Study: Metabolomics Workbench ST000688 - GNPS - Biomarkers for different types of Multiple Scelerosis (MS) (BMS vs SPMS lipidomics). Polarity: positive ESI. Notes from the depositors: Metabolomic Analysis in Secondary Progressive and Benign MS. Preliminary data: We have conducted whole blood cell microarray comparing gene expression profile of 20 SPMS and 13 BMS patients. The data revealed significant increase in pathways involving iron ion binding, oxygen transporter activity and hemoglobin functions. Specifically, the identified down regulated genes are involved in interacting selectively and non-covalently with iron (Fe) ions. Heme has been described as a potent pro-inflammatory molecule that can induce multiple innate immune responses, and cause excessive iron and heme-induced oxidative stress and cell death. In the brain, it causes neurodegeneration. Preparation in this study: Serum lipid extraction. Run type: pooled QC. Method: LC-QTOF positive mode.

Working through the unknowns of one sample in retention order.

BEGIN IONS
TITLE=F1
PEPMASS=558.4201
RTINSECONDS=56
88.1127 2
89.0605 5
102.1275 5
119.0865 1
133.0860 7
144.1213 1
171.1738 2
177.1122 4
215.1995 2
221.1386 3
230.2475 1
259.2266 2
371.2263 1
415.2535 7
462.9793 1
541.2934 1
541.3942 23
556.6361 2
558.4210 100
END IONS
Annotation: Tentative composition C27H60NO10+.
Assigned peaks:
89.0605 C4H9O2+
119.0865 C9H11+
133.0860 C6H13O3+
171.1738 C11H23O+
177.1122 C8H17O4+
215.1995 C13H27O2+
221.1386 C10H21O5+
230.2475 C14H32NO+
259.2266 C15H31O3+
371.2263 C16H35O9+
415.2535 C18H39O10+
541.3942 C27H57O10+ loss of NH3
558.4210 C27H60NO10+ precursor

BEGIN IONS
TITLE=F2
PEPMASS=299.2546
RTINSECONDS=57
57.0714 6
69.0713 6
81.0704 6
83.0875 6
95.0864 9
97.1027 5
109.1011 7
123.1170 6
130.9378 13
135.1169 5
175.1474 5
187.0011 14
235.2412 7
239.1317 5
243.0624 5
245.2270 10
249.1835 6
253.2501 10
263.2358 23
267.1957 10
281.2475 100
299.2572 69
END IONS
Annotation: By mass alone: 95.0864 C7H11+, 81.0704 C6H9+. Formula: undetermined. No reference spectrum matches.

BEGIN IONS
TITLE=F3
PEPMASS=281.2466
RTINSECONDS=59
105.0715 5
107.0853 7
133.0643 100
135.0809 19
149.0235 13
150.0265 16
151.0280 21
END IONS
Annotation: Tentative composition C18H33O2+. This ion alone may not settle the call.

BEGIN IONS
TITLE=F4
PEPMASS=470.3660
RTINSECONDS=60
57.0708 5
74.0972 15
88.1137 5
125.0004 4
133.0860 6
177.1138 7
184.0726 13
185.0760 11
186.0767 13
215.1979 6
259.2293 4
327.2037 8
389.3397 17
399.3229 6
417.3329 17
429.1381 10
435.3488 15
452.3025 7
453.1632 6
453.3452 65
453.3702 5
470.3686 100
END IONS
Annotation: By mass alone: 74.0972 C4H12N+, 57.0708 C4H9+. Formula: undetermined. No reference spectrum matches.

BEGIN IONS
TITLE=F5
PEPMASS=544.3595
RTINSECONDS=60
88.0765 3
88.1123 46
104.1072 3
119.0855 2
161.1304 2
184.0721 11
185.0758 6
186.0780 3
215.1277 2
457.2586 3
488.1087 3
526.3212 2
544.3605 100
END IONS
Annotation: By mass alone: 119.0855 C9H11+, 104.1072 C5H14NO+, 88.1123 C5H14N+, 88.0765 C4H10NO+. Formula: undetermined. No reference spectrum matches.

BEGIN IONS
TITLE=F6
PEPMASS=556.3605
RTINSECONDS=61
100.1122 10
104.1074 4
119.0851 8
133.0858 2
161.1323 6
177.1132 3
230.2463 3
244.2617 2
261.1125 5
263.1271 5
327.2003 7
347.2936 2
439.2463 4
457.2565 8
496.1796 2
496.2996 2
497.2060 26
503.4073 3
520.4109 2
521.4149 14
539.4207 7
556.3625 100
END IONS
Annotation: By mass alone: 161.1323 C12H17+, 119.0851 C9H11+, 104.1074 C5H14NO+, 100.1122 C6H14N+. Formula: undetermined. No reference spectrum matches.

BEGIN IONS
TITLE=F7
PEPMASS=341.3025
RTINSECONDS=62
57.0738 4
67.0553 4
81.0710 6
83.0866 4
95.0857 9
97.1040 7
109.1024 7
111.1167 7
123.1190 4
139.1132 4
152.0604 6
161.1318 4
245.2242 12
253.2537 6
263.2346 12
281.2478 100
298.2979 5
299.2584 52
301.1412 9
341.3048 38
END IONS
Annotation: Ion C21H41O3+, likely [M+H]+ of C21H40O3; structure open.
Assigned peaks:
67.0553 C5H7+
83.0866 C6H11+
95.0857 C7H11+
111.1167 C8H15+
161.1318 C12H17+
253.2537 C17H33O+ loss of C4H8O2
281.2478 C18H33O2+ loss of C3H8O
299.2584 C18H35O3+ loss of C3H6
341.3048 C21H41O3+ precursor

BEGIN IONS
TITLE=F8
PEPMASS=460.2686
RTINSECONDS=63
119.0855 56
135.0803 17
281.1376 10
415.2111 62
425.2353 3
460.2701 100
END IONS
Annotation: Tentative composition C26H38NO6+.
Assigned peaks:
119.0855 C9H11+
135.0803 C9H11O+
281.1376 C15H21O5+
415.2111 C24H31O6+ loss of C2H7N
460.2701 C26H38NO6+ precursor

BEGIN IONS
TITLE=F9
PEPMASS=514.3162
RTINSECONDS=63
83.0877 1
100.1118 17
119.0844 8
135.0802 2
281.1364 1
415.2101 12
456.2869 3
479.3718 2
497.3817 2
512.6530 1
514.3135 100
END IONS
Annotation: Ranked ion formulas (unconfirmed): C30H44NO6+, score 0.50. Under C30H44NO6+: fragments: 415.2101 C24H31O6+, 281.1364 C15H21O5+, 135.0802 C9H11O+, 119.0844 C9H11+. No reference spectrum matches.

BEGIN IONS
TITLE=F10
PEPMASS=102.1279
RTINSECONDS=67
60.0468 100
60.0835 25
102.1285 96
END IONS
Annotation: Tentative composition C6H16N+.

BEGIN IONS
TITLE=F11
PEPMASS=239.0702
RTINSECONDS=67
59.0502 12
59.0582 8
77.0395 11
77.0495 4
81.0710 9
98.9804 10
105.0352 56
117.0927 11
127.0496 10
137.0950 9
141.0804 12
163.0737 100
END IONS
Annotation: Tentative composition C15H11O3+. The call may need more than this one scan. Some main peaks are unassigned, so the spectrum may be mixed.

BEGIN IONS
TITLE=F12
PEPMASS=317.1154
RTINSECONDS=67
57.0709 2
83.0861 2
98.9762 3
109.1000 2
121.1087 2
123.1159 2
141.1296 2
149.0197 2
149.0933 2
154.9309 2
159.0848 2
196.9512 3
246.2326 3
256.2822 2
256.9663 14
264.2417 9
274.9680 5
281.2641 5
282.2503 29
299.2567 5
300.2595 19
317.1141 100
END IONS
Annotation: Tentative composition C16H22KO4+. The call may need more than this one scan.

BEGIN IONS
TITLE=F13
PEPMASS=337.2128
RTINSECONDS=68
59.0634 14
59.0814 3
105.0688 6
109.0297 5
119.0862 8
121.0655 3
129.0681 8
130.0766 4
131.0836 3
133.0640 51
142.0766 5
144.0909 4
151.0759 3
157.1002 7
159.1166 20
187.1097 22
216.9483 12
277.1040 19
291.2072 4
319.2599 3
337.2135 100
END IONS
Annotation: The ion is C18H34KO3+. This ion alone may not settle the call.

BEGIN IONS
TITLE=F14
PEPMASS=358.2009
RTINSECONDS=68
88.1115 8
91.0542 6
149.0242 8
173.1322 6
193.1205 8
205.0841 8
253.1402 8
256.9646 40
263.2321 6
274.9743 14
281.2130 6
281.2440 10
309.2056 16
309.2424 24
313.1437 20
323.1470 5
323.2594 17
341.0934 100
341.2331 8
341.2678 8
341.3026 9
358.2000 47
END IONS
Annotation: Tentative composition C21H28NO4+. The call may need more than this one scan. Some main peaks are unassigned, so the spectrum may be mixed.

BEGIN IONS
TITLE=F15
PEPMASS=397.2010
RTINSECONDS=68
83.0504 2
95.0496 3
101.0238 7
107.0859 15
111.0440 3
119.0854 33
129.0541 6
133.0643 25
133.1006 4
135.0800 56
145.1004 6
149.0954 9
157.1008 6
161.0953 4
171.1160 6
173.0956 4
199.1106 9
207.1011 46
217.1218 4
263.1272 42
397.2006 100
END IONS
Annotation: Tentative composition C24H29O5+.
Assigned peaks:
95.0496 C6H7O+
101.0238 C4H5O3+
107.0859 C8H11+
111.0440 C6H7O2+
119.0854 C9H11+
129.0541 C6H9O3+
133.0643 C9H9O+
133.1006 C10H13+
135.0800 C9H11O+
145.1004 C11H13+
149.0954 C10H13O+
157.1008 C12H13+
161.0953 C11H13O+
171.1160 C13H15+
173.0956 C12H13O+
199.1106 C14H15O+
207.1011 C12H15O3+
217.1218 C14H17O2+
263.1272 C15H19O4+
397.2006 C24H29O5+ precursor
Structure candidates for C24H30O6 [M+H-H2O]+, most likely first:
10% Dimethyldibenzylidene sorbitol, Cc1ccc(C2OC3COC(c4ccc(C)c(C)c4)OC3C(C(O)CO)O2)cc1C
3% Cc1cc(C)cc(C2OC3COC(c4cc(C)cc(C)c4)OC3C(C(O)CO)O2)c1
87% something else

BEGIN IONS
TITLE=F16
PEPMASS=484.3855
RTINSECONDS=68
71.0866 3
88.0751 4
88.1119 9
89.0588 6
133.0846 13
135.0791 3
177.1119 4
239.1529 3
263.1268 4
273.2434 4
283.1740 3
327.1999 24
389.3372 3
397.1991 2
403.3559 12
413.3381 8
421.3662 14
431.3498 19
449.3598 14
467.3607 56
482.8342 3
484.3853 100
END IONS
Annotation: [M+NH4]+ of C24H50O8; a weak lead is CCCCCCCCCCOCCOCCOCCOCCOCCOCCOCCO or something close to it.
Assigned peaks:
89.0588 C4H9O2+
177.1119 C8H17O4+
283.1740 C12H27O7+
327.1999 C14H31O8+
467.3607 C24H51O8+ loss of NH3
484.3853 C24H54NO8+ precursor
Structure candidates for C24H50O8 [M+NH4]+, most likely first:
59% CCCCCCCCCCOCCOCCOCCOCCOCCOCCOCCO
41% something else

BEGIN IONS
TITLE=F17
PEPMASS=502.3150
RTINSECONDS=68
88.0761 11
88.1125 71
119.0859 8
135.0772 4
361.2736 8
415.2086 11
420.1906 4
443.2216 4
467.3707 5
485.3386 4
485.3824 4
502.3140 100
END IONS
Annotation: Tentative composition C29H44NO6+. The call may need more than this one scan.
Assigned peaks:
119.0859 C9H11+
361.2736 C23H37O3+
415.2086 C24H31O6+ loss of C5H13N
502.3140 C29H44NO6+ precursor

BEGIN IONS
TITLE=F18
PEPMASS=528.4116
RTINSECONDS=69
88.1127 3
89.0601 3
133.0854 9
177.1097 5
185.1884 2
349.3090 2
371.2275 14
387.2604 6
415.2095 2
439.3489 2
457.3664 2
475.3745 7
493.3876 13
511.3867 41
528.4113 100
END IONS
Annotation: [M+NH4]+ of C26H54O9; a weak lead is CCCCCCCCCCOCCOCCOCCOCCOCCOCCOCCOCCO or something close to it.
Assigned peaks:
89.0601 C4H9O2+
133.0854 C6H13O3+
349.3090 C23H41O2+
371.2275 C16H35O9+
511.3867 C26H55O9+ loss of NH3
528.4113 C26H58NO9+ precursor
Structure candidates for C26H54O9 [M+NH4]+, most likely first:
57% CCCCCCCCCCOCCOCCOCCOCCOCCOCCOCCOCCO
3% CC(C)CCCCCCCOCCOCCOCCOCCOCCOCCOCCOCCO
40% something else

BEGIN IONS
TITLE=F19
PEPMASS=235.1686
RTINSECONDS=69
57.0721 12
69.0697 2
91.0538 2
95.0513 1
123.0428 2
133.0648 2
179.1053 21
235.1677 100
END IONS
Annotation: [M+H]+ of C15H22O2; a weak lead is 3,5-Ditert-butyl-4-hydroxybenzaldehyde, CC(C)(C)c1cc(C=O)cc(C(C)(C)C)c1O or something close to it.
Assigned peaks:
69.0697 C5H9+
91.0538 C7H7+
133.0648 C9H9O+
179.1053 C11H15O2+ loss of C4H8
235.1677 C15H23O2+ precursor
Structure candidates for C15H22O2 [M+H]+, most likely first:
44% 3,5-Ditert-butyl-4-hydroxybenzaldehyde, CC(C)(C)c1cc(C=O)cc(C(C)(C)C)c1O
6% 3,5-Di-tert-butylsalicylaldehyde, CC(C)(C)c1cc(C=O)c(O)c(C(C)(C)C)c1
50% something else

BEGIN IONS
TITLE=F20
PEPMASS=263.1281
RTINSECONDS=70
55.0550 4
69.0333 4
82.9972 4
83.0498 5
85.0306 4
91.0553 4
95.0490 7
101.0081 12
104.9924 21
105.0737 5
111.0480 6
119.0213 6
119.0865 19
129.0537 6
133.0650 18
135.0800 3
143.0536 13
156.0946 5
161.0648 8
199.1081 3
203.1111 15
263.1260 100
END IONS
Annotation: By mass alone: 119.0865 C9H11+, 91.0553 C7H7+, 83.0498 C5H7O+, 55.0550 C4H7+. Often a marker: 91.0553 (benzyl or tropylium); isomers are possible. Formula: undetermined. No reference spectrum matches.

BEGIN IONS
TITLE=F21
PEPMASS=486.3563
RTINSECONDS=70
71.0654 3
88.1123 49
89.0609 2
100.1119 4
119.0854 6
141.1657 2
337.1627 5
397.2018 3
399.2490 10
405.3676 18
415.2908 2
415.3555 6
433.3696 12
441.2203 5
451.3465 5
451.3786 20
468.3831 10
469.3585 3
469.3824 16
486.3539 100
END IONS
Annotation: The ion is C30H48NO4+. This ion alone may not settle the call.

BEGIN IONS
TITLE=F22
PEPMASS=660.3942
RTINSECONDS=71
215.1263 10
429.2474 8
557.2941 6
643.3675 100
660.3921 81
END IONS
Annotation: [M+NH4]+ of C33H54O12; best candidate, uncertain: CC1(C)COC(=O)CCCCC(=O)OCC(C)(C)COC(=O)CCCCC(=O)OCC(C)(C)COC(=O)CCCCC(=O)OC1.
Assigned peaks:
215.1263 C11H19O4+
429.2474 C22H37O8+
557.2941 C28H45O11+
643.3675 C33H55O12+ loss of NH3
660.3921 C33H58NO12+ precursor
Structure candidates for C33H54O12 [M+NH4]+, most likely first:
55% CC1(C)COC(=O)CCCCC(=O)OCC(C)(C)COC(=O)CCCCC(=O)OCC(C)(C)COC(=O)CCCCC(=O)OC1
3% CC1CCOC(=O)CCCCC(=O)OCC(C)(C)COC(=O)CCCCC(=O)OCC(C)(C)COC(=O)CCCCC(=O)OC1 (in silico)
42% something else
